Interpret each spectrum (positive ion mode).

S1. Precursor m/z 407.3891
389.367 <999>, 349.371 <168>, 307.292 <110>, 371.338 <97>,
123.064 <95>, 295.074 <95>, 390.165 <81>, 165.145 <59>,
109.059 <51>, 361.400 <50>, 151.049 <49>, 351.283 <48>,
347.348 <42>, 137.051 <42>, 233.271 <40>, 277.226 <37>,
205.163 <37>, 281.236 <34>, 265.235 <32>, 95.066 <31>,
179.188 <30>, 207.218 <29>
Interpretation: Composition C27H51O2+; not identified further. A better scan would help confirm this. Much of the strong signal is not assigned to this ion. RT = 34.1 min

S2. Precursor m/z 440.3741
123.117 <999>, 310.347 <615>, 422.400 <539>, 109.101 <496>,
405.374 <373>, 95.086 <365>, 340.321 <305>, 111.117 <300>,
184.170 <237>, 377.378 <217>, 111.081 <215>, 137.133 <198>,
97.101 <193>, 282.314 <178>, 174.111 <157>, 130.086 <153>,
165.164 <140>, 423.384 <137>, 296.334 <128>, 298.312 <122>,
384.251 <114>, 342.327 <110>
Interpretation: Best ion formula, uncertain: C26H50NO4+. (p = 0.77). RT = 34.2 min.
Annotated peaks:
- m/z 342.327 C25H42+•
- m/z 340.321 C21H42NO2+
- m/z 310.347 C21H44N+
- m/z 298.312 C19H40NO+
- m/z 282.314 C19H40N+
- m/z 184.170 C11H22NO+
- m/z 174.111 C8H16NO3+
- m/z 165.164 C12H21+
- m/z 137.133 C10H17+
- m/z 130.086 C6H12NO2+
- m/z 123.117 C9H15+
- m/z 111.117 C8H15+
- m/z 111.081 C7H11O+
- m/z 109.101 C8H13+
- m/z 97.101 C7H13+
- m/z 95.086 C7H11+

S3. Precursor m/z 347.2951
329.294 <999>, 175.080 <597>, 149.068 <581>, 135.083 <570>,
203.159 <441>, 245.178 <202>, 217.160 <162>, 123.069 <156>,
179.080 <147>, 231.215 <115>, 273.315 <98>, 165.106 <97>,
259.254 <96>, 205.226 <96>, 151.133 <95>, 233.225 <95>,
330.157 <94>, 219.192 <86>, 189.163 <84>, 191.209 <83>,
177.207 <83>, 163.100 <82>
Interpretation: Composition C23H39O2+; not identified further. A better scan would help confirm this. RT = 34.2 min

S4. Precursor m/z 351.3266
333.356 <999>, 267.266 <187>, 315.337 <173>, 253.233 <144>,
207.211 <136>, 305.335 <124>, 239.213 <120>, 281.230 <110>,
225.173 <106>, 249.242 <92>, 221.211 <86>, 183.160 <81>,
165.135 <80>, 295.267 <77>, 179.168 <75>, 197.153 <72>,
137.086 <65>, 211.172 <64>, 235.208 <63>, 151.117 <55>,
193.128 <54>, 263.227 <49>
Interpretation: Composition C23H43O2+; not identified further. A better scan would help confirm this. Much of the strong signal is not assigned to this ion. RT = 34.3 min

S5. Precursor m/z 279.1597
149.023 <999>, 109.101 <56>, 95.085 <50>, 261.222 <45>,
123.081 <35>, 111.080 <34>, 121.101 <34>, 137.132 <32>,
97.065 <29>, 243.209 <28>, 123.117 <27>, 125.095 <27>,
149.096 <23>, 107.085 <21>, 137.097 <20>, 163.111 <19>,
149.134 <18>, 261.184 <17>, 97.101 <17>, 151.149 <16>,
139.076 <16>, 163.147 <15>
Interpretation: C16H23O4+; most likely C16H22O4 as [M+H]+. No structure assigned. (p = 0.95). RT = 34.3 min.
Structure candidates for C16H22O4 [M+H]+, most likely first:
- Dibutyl phthalate, CCCCOC(=O)c1ccccc1C(=O)OCCCC (30%)
- Diisobutyl phthalate, CC(C)COC(=O)c1ccccc1C(=O)OCC(C)C (7%)
- MEHP, CCCCC(CC)COC(=O)c1ccccc1C(=O)O (5%)
- none of these (58%)
Annotated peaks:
- m/z 149.023 C8H5O3+
- m/z 109.101 C8H13+
- m/z 95.085 C7H11+

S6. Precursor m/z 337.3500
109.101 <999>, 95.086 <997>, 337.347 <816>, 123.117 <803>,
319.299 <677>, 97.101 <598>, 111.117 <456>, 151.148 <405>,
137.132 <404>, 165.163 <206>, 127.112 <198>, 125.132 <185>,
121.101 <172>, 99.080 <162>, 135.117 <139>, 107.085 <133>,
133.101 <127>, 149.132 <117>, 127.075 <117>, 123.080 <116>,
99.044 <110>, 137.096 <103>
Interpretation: Small ions: 137.132 C10H17+, 135.117 C10H15+, 133.101 C10H13+, 125.132 C9H17+, 123.117 C9H15+, 121.101 C9H13+, 111.117 C8H15+, 109.101 C8H13+, 107.085 C8H11+, 97.101 C7H13+, 95.086 C7H11+. RT = 34.4 min

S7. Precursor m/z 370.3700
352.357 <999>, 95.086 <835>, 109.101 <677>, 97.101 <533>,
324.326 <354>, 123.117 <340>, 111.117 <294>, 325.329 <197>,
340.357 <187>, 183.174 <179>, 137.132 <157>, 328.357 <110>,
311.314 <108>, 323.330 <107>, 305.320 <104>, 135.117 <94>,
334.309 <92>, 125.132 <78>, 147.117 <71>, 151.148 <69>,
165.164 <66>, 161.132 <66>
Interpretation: Tentative formulas, best first: C23H48NO2+ 0.73. Top candidate: [M+H]+ of C23H47NO2. If C23H48NO2+: fragments: 352.357 C23H46NO+, 340.357 C22H46NO+, 328.357 C21H46NO+, 324.326 C21H42NO+, 323.330 C22H43O+, 305.320 C22H41+, 183.174 C12H23O+, 165.164 C12H21+, 161.132 C12H17+, 151.148 C11H19+, 147.117 C11H15+, 137.132 C10H17+, 135.117 C10H15+, 125.132 C9H17+, 123.117 C9H15+, 111.117 C8H15+, 109.101 C8H13+, 97.101 C7H13+, 95.086 C7H11+. RT = 34.5 min

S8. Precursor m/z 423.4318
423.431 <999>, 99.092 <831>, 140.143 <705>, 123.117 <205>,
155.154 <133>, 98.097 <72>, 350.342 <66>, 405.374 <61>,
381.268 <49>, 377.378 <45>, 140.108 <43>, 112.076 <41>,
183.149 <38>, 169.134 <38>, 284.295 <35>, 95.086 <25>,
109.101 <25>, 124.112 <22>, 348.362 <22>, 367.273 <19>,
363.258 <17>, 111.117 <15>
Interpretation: C27H55N2O+; most likely C27H54N2O as [M+H]+. No structure assigned. (p = 0.82). RT = 34.7 min.
Structure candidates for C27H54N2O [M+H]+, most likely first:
- N-(2,2,6,6-tetramethylpiperidin-4-yl)octadecanamide, CCCCCCCCCCCCCCCCCC(=O)NC1CC(C)(C)NC(C)(C)C1 (46%)
- none of these (54%)
Annotated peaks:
- m/z 423.431 C27H55N2O+ precursor
- m/z 377.378 C26H49O+ loss of CH6N2
- m/z 350.342 C23H44NO+ loss of C4H11N
- m/z 284.295 C18H38NO+
- m/z 183.149 C10H19N2O+
- m/z 169.134 C9H17N2O+
- m/z 155.154 C9H19N2+
- m/z 140.143 C9H18N+
- m/z 140.108 C8H14NO+
- m/z 123.117 C9H15+
- m/z 112.076 C6H10NO+
- m/z 99.092 C5H11N2+
- m/z 98.097 C6H12N+

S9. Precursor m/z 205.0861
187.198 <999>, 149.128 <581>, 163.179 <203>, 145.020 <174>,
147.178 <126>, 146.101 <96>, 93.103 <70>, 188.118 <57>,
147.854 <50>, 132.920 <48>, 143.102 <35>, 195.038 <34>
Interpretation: Composition C12H13O3+; not identified further. A better scan would help confirm this. Much of the strong signal is not assigned to this ion. RT = 34.9 min

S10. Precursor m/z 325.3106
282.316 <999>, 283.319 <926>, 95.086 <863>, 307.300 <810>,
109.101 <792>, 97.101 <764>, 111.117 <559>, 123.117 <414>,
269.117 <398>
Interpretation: C21H41O2+; most likely C21H40O2 as [M+H]+. No structure assigned. (p = 0.70). RT = 35.0 min.
Annotated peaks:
- m/z 307.300 C21H39O+ loss of H2O
- m/z 123.117 C9H15+
- m/z 111.117 C8H15+
- m/z 109.101 C8H13+
- m/z 97.101 C7H13+
- m/z 95.086 C7H11+

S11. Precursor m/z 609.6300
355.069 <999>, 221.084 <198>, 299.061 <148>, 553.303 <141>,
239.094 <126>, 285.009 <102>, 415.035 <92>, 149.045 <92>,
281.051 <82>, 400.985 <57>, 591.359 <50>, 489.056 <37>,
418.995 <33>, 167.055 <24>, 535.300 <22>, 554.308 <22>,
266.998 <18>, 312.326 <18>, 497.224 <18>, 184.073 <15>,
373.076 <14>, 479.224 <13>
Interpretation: Likely siloxane background ion. (p = 0.95). RT = 35.1 min

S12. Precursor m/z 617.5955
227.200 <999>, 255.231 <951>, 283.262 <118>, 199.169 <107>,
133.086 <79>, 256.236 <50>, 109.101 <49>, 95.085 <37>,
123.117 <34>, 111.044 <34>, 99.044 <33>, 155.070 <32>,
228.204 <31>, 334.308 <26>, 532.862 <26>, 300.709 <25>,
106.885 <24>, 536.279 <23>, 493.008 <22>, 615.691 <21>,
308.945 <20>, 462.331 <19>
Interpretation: Tentative formulas, best first: C40H77N2O2+ 0.24. RT = 35.2 min

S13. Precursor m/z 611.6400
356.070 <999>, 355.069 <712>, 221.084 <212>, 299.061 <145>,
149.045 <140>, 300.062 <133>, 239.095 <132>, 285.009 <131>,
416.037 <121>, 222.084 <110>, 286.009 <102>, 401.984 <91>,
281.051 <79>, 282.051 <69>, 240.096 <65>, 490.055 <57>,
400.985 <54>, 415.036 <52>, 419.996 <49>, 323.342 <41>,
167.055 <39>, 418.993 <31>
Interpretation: Likely siloxane background ion. (p = 0.95). RT = 35.3 min

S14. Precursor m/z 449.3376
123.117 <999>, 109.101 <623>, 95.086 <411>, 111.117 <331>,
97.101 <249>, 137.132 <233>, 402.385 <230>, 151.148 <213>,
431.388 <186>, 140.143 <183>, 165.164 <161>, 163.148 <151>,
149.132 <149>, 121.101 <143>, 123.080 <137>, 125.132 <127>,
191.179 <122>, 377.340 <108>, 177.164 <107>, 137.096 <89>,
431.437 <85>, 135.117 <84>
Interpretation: Tentative formulas, best first: C26H45N2O4+ 0.36. Small ions: 165.164 C12H21+, 163.148 C12H19+, 151.148 C11H19+, 149.132 C11H17+, 140.143 C9H18N+, 137.132 C10H17+, 135.117 C10H15+, 125.132 C9H17+, 123.117 C9H15+, 121.101 C9H13+, 111.117 C8H15+, 109.101 C8H13+, 97.101 C7H13+, 95.086 C7H11+. RT = 35.3 min

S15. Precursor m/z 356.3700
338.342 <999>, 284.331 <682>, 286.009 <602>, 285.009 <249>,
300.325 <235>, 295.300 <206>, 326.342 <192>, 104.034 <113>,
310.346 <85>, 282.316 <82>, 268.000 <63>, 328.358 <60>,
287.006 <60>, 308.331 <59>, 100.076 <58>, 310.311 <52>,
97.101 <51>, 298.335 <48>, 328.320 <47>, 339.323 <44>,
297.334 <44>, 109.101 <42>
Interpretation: Small ions: 104.034 C3H6NO3+, 97.101 C7H13+. RT = 35.3 min

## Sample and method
Organism or sample type: Homo sapiens
Mass spectrometer: LTQ Orbitrap Velos
Preparation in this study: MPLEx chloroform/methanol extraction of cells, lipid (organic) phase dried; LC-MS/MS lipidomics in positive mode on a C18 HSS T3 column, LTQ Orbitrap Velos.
Time: 48 h
Treatment: mock infection (control)
Method: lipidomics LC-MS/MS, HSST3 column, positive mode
Material: primary lung fibroblasts
Dataset: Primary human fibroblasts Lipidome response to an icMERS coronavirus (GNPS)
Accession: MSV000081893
